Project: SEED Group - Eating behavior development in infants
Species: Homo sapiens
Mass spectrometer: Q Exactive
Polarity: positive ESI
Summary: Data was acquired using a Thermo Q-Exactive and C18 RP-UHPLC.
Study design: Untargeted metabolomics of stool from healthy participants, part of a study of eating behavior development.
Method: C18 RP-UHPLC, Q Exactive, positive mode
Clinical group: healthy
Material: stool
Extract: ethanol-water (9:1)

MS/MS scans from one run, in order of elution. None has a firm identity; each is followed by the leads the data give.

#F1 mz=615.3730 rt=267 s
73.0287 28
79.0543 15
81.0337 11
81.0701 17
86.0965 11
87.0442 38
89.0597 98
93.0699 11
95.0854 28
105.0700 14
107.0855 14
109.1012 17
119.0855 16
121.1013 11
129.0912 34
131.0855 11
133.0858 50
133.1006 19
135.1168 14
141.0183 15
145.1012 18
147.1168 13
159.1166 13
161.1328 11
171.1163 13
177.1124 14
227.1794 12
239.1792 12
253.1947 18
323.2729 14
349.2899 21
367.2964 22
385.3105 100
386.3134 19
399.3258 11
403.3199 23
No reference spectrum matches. No formula scored well. Fragments with one fitting formula: 171.1163 C13H15+, 161.1328 C12H17+, 159.1166 C12H15+, 147.1168 C11H15+, 145.1012 C11H13+, 141.0183 C6H5O4+, 135.1168 C10H15+, 131.0855 C10H11+, 129.0912 C7H13O2+, 119.0855 C9H11+, 109.1012 C8H13+, 107.0855 C8H11+, 105.0700 C8H9+, 95.0854 C7H11+, 93.0699 C7H9+, 89.0597 C4H9O2+, 87.0442 C4H7O2+, 86.0965 C5H12N+, 81.0701 C6H9+, 81.0337 C5H5O+, 79.0543 C6H7+, 73.0287 C3H5O2+.

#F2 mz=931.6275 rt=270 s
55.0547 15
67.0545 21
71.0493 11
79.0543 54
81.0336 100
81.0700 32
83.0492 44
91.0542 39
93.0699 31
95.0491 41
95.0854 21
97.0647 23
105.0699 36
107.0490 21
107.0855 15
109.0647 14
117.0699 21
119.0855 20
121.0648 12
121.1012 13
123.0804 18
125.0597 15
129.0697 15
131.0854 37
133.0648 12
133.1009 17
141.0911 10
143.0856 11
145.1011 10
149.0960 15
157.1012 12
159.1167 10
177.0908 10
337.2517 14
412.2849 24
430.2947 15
Best ion formula, uncertain: C52H87N2O12+. Confidence 0.89.
Fragment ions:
  m/z 55.0547 C4H7+
  m/z 67.0545 C5H7+
  m/z 71.0493 C4H7O+
  m/z 79.0543 C6H7+
  m/z 81.0336 C5H5O+
  m/z 81.0700 C6H9+
  m/z 83.0492 C5H7O+
  m/z 91.0542 C7H7+
  m/z 93.0699 C7H9+
  m/z 95.0491 C6H7O+
  m/z 95.0854 C7H11+
  m/z 97.0647 C6H9O+
  m/z 105.0699 C8H9+
  m/z 107.0490 C7H7O+
  m/z 107.0855 C8H11+
  m/z 109.0647 C7H9O+
  m/z 117.0699 C9H9+
  m/z 119.0855 C9H11+
  m/z 121.0648 C8H9O+
  m/z 123.0804 C8H11O+
  m/z 125.0597 C7H9O2+
  m/z 129.0697 C10H9+
  m/z 131.0854 C10H11+
  m/z 133.0648 C9H9O+
  m/z 141.0911 C8H13O2+
  m/z 143.0856 C11H11+
  m/z 145.1011 C11H13+
  m/z 149.0960 C10H13O+
  m/z 157.1012 C12H13+
  m/z 159.1167 C12H15+
  m/z 177.0908 C11H13O2+
  m/z 337.2517 C24H33O+
  m/z 412.2849 C26H38NO3+
  m/z 430.2947 C26H40NO4+
Chance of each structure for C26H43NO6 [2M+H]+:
  0.08 glycocholic acid, CC(CCC(=O)NCC(=O)O)C1CCC2C3C(O)CC4CC(O)CCC4(C)C3CC(O)C12C
  0.05 glycohyocholic acid, CC(CCC(=O)NCC(=O)O)C1CCC2C3C(O)C(O)C4CC(O)CCC4(C)C3CCC12C
  0.87 not listed

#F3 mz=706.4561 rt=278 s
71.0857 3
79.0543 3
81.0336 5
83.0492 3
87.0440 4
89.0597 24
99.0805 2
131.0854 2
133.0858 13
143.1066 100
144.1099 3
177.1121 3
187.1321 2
Likely formula C32H64O15 ([M+NH4]+, ion C32H68NO15+). Confidence 0.87.
Fragment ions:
  m/z 81.0336 C5H5O+
  m/z 87.0440 C4H7O2+
  m/z 89.0597 C4H9O2+
  m/z 143.1066 C8H15O2+
Chance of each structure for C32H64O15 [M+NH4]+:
  0.12 CCCCCC(=O)OCCOCCOCCOCCOCCOCCOCCOCCOCCOCCOCCOCCOCCO (in silico)
  0.88 not listed

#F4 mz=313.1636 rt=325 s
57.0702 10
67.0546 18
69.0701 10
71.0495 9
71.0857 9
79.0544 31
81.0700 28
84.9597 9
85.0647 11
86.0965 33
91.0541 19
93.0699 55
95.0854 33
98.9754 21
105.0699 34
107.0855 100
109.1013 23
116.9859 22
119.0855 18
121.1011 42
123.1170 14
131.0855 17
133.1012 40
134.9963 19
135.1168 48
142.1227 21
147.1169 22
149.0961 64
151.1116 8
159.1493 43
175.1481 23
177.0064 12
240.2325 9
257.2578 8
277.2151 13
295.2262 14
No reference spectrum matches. No formula scored well. Fragments with one fitting formula: 159.1493 C8H19N2O+, 151.1116 C10H15O+, 149.0961 C10H13O+, 147.1169 C11H15+, 142.1227 C8H16NO+, 135.1168 C10H15+, 131.0855 C10H11+, 123.1170 C9H15+, 119.0855 C9H11+, 109.1013 C8H13+, 107.0855 C8H11+, 105.0699 C8H9+, 95.0854 C7H11+, 93.0699 C7H9+, 91.0541 C7H7+, 86.0965 C5H12N+, 85.0647 C5H9O+, 81.0700 C6H9+, 79.0544 C6H7+, 71.0857 C5H11+, 71.0495 C4H7O+, 69.0701 C5H9+, 67.0546 C5H7+, 57.0702 C4H9+.

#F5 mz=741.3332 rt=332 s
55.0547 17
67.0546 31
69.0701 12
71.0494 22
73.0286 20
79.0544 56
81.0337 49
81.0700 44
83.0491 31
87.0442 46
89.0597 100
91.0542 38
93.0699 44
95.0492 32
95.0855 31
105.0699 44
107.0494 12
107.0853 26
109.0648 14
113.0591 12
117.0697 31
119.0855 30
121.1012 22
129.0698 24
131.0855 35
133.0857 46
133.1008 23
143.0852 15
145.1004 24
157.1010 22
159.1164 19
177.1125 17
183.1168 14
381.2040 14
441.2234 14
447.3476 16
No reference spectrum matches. Ranked ion formulas (unconfirmed): C36H53O16+ (96% of fragment height). If right, neutral C36H52O16, [M+H]+. Assuming C36H53O16+: assigned ions: 447.3476 C28H47O4+, 183.1168 C14H15+, 177.1125 C8H17O4+, 159.1164 C12H15+, 157.1010 C12H13+, 145.1004 C11H13+, 143.0852 C11H11+, 131.0855 C10H11+, 129.0698 C10H9+, 119.0855 C9H11+, 117.0697 C9H9+, 113.0591 C6H9O2+, 109.0648 C7H9O+, 107.0853 C8H11+, 107.0494 C7H7O+, 105.0699 C8H9+, 95.0855 C7H11+, 95.0492 C6H7O+, 93.0699 C7H9+, 91.0542 C7H7+, 89.0597 C4H9O2+, 87.0442 C4H7O2+, 83.0491 C5H7O+, 81.0700 C6H9+, 81.0337 C5H5O+, 79.0544 C6H7+, 73.0286 C3H5O2+, 71.0494 C4H7O+, 69.0701 C5H9+, 67.0546 C5H7+, 55.0547 C4H7+.

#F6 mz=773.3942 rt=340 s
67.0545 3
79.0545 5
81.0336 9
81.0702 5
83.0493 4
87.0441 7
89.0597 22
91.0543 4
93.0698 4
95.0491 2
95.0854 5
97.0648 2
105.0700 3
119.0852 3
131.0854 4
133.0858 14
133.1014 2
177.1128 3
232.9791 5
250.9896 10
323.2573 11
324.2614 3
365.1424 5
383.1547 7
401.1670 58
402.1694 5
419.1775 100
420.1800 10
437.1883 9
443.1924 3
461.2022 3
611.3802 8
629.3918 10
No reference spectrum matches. No formula scored well. Fragments with one fitting formula: 89.0597 C4H9O2+, 87.0441 C4H7O2+, 81.0336 C5H5O+.

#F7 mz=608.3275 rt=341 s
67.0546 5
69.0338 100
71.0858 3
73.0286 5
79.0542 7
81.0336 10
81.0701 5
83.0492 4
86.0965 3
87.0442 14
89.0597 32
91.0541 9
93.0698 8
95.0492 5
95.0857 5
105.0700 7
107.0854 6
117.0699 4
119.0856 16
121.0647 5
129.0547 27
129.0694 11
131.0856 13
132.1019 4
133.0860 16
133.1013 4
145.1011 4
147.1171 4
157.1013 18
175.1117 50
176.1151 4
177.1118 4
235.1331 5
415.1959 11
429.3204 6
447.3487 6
Likely formula C28H46O13 ([M+NH4]+, ion C28H50NO13+). Confidence 0.85.
Fragment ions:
  m/z 67.0546 C5H7+
  m/z 69.0338 C4H5O+
  m/z 73.0286 C3H5O2+
  m/z 79.0542 C6H7+
  m/z 81.0336 C5H5O+
  m/z 81.0701 C6H9+
  m/z 87.0442 C4H7O2+
  m/z 89.0597 C4H9O2+
  m/z 91.0541 C7H7+
  m/z 93.0698 C7H9+
  m/z 95.0492 C6H7O+
  m/z 95.0857 C7H11+
  m/z 105.0700 C8H9+
  m/z 107.0854 C8H11+
  m/z 117.0699 C9H9+
  m/z 119.0856 C9H11+
  m/z 121.0647 C8H9O+
  m/z 129.0547 C6H9O3+
  m/z 129.0694 C10H9+
  m/z 131.0856 C10H11+
  m/z 147.1171 C11H15+
  m/z 157.1013 C12H13+
  m/z 175.1117 C12H15O+
  m/z 177.1118 C8H17O4+
  m/z 235.1331 C14H19O3+
  m/z 415.1959 C20H31O9+
  m/z 429.3204 C24H45O6+

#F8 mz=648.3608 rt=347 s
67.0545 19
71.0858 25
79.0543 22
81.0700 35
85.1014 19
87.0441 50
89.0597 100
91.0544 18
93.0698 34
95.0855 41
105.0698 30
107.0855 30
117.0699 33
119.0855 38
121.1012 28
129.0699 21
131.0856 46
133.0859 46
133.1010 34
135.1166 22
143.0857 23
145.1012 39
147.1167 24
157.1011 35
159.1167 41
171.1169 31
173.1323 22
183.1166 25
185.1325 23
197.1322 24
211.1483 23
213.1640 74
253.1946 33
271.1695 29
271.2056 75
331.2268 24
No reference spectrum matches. Ranked ion formulas (unconfirmed): C31H54NO13+ (100% of fragment height). Fragments with one fitting formula: 173.1323 C13H17+, 171.1169 C13H15+, 159.1167 C12H15+, 157.1011 C12H13+, 147.1167 C11H15+, 145.1012 C11H13+, 143.0857 C11H11+, 135.1166 C10H15+, 131.0856 C10H11+, 129.0699 C10H9+, 119.0855 C9H11+, 117.0699 C9H9+, 107.0855 C8H11+, 105.0698 C8H9+, 95.0855 C7H11+, 93.0698 C7H9+, 91.0544 C7H7+, 89.0597 C4H9O2+, 87.0441 C4H7O2+, 85.1014 C6H13+, 81.0700 C6H9+, 79.0543 C6H7+, 71.0858 C5H11+, 67.0545 C5H7+.

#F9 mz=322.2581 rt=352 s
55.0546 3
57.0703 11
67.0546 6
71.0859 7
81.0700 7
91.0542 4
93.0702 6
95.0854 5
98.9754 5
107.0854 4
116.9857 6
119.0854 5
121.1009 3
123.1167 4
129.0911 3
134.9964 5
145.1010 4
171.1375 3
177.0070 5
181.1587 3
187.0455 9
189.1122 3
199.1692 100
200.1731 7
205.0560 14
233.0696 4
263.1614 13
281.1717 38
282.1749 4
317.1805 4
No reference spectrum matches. No formula scored well. Fragments with one fitting formula: 95.0854 C7H11+, 93.0702 C7H9+, 81.0700 C6H9+, 71.0859 C5H11+, 67.0546 C5H7+, 57.0703 C4H9+.

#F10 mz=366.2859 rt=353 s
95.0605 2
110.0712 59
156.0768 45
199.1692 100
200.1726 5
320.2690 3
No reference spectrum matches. Ranked ion formulas (unconfirmed): C19H36N5O2+ (89% of fragment height). If right, neutral C19H35N5O2, [M+H]+. Assuming C19H36N5O2+: assigned ions: 199.1692 C12H23O2+, 156.0768 C6H10N3O2+, 110.0712 C5H8N3+.

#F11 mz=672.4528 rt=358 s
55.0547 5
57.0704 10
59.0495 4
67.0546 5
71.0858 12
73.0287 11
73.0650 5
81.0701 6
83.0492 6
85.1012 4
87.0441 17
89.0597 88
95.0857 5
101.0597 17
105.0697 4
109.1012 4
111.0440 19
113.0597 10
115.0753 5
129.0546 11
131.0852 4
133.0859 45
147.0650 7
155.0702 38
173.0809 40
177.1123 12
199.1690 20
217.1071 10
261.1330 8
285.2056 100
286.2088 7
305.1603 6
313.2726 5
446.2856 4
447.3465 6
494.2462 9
Best ion formula, uncertain: C32H66NO13+. Confidence 0.58.
Fragment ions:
  m/z 55.0547 C4H7+
  m/z 57.0704 C4H9+
  m/z 59.0495 C3H7O+
  m/z 67.0546 C5H7+
  m/z 71.0858 C5H11+
  m/z 73.0287 C3H5O2+
  m/z 73.0650 C4H9O+
  m/z 81.0701 C6H9+
  m/z 83.0492 C5H7O+
  m/z 85.1012 C6H13+
  m/z 87.0441 C4H7O2+
  m/z 89.0597 C4H9O2+
  m/z 95.0857 C7H11+
  m/z 101.0597 C5H9O2+
  m/z 111.0440 C6H7O2+
  m/z 113.0597 C6H9O2+
  m/z 115.0753 C6H11O2+
  m/z 129.0546 C6H9O3+
  m/z 147.0650 C6H11O4+
  m/z 155.0702 C8H11O3+
  m/z 173.0809 C8H13O4+
  m/z 177.1123 C8H17O4+
  m/z 199.1690 C12H23O2+
  m/z 217.1071 C10H17O5+
  m/z 261.1330 C12H21O6+
  m/z 285.2056 C16H29O4+
  m/z 305.1603 C14H25O7+
  m/z 313.2726 C19H37O3+

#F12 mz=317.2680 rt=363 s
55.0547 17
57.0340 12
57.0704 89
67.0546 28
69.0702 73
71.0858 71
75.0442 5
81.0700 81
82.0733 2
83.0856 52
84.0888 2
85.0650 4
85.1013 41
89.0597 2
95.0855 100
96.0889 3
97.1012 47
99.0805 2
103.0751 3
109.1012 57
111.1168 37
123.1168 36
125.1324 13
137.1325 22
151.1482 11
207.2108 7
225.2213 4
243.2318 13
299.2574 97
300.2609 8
A weak lead: MG 15:0, C18H36O4, [M+H]+. Confidence 0.67.
Fragment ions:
  m/z 55.0547 C4H7+
  m/z 57.0340 C3H5O+
  m/z 57.0704 C4H9+
  m/z 67.0546 C5H7+
  m/z 69.0702 C5H9+
  m/z 71.0858 C5H11+
  m/z 75.0442 C3H7O2+
  m/z 81.0700 C6H9+
  m/z 83.0856 C6H11+
  m/z 85.1013 C6H13+
  m/z 95.0855 C7H11+
  m/z 97.1012 C7H13+
  m/z 109.1012 C8H13+
  m/z 111.1168 C8H15+
  m/z 123.1168 C9H15+
  m/z 125.1324 C9H17+
  m/z 137.1325 C10H17+
  m/z 151.1482 C11H19+
  m/z 207.2108 C15H27+
  m/z 243.2318 C15H31O2+ loss of C3H6O2
  m/z 299.2574 C18H35O3+ loss of H2O

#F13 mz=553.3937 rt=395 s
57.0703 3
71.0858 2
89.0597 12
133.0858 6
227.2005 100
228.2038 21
Best ion formula, uncertain: C28H57O10+. Confidence 0.80.
Fragment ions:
  m/z 89.0597 C4H9O2+
  m/z 227.2005 C14H27O2+

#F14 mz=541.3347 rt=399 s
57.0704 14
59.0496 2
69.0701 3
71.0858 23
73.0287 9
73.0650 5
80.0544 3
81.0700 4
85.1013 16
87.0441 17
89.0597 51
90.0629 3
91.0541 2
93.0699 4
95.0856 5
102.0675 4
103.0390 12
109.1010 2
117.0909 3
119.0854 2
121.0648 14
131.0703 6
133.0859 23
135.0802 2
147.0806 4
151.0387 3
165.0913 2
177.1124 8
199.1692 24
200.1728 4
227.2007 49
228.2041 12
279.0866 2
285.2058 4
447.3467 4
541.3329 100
Best ion formula, uncertain: C27H50NaO9+. This spectrum alone may not be enough to confirm it. Confidence 0.58.
Fragment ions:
  m/z 57.0704 C4H9+
  m/z 59.0496 C3H7O+
  m/z 69.0701 C5H9+
  m/z 71.0858 C5H11+
  m/z 73.0287 C3H5O2+
  m/z 73.0650 C4H9O+
  m/z 81.0700 C6H9+
  m/z 85.1013 C6H13+
  m/z 87.0441 C4H7O2+
  m/z 89.0597 C4H9O2+
  m/z 91.0541 C7H7+
  m/z 93.0699 C7H9+
  m/z 95.0856 C7H11+
  m/z 103.0390 C4H7O3+
  m/z 109.1010 C8H13+
  m/z 117.0909 C6H13O2+
  m/z 119.0854 C9H11+
  m/z 121.0648 C8H9O+
  m/z 131.0703 C6H11O3+
  m/z 135.0802 C9H11O+
  m/z 147.0806 C10H11O+
  m/z 151.0387 C8H7O3+
  m/z 165.0913 C10H13O2+
  m/z 177.1124 C8H17O4+
  m/z 199.1692 C12H23O2+
  m/z 227.2007 C14H27O2+
  m/z 285.2058 C16H29O4+
  m/z 541.3329 precursor
Chance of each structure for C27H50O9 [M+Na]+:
  0.08 CCCCCCCCC(CC(=O)O)OC(=O)CC(CCCCCCC)OC1OC(C)C(O)C(O)C1O (in silico)
  0.03 CCCCCCCC(CC(=O)OC)OC(=O)CC(CCCCCCC)OC1OC(C)C(O)C(O)C1O (in silico)
  0.89 not listed

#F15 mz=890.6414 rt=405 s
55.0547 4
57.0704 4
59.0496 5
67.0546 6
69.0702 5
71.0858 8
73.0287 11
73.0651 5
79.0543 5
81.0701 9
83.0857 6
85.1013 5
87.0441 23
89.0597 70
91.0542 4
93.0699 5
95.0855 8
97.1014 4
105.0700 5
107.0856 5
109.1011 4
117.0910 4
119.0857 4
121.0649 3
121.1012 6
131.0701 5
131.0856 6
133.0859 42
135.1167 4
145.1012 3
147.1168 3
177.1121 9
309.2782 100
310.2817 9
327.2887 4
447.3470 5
Best ion formula, uncertain: C44H92NO16+. Another ion of the same compound would help confirm this. Confidence 0.75.
Fragment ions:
  m/z 57.0704 C4H9+
  m/z 59.0496 C3H7O+
  m/z 67.0546 C5H7+
  m/z 69.0702 C5H9+
  m/z 71.0858 C5H11+
  m/z 73.0287 C3H5O2+
  m/z 73.0651 C4H9O+
  m/z 79.0543 C6H7+
  m/z 81.0701 C6H9+
  m/z 83.0857 C6H11+
  m/z 85.1013 C6H13+
  m/z 87.0441 C4H7O2+
  m/z 89.0597 C4H9O2+
  m/z 91.0542 C7H7+
  m/z 93.0699 C7H9+
  m/z 95.0855 C7H11+
  m/z 105.0700 C8H9+
  m/z 107.0856 C8H11+
  m/z 109.1011 C8H13+
  m/z 131.0701 C6H11O3+
  m/z 131.0856 C10H11+
  m/z 177.1121 C8H17O4+
  m/z 309.2782 C20H37O2+
  m/z 327.2887 C20H39O3+
  m/z 447.3470 C28H47O4+

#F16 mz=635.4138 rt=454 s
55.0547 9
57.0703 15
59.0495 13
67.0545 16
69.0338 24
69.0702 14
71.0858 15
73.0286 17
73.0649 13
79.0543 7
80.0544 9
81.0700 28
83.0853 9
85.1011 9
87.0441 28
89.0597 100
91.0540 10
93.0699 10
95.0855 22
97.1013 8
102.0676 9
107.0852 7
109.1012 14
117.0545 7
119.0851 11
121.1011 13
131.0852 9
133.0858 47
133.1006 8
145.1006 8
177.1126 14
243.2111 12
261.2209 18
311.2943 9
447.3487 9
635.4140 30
Best ion formula, uncertain: C36H59O9+. Confidence 0.67.
Fragment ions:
  m/z 55.0547 C4H7+
  m/z 57.0703 C4H9+
  m/z 59.0495 C3H7O+
  m/z 67.0545 C5H7+
  m/z 69.0338 C4H5O+
  m/z 69.0702 C5H9+
  m/z 71.0858 C5H11+
  m/z 73.0286 C3H5O2+
  m/z 73.0649 C4H9O+
  m/z 79.0543 C6H7+
  m/z 81.0700 C6H9+
  m/z 83.0853 C6H11+
  m/z 85.1011 C6H13+
  m/z 87.0441 C4H7O2+
  m/z 91.0540 C7H7+
  m/z 93.0699 C7H9+
  m/z 95.0855 C7H11+
  m/z 97.1013 C7H13+
  m/z 107.0852 C8H11+
  m/z 109.1012 C8H13+
  m/z 117.0545 C5H9O3+
  m/z 119.0851 C9H11+
  m/z 131.0852 C10H11+
  m/z 145.1006 C11H13+
  m/z 243.2111 C18H27+
  m/z 261.2209 C18H29O+
  m/z 311.2943 C20H39O2+
  m/z 635.4140 precursor
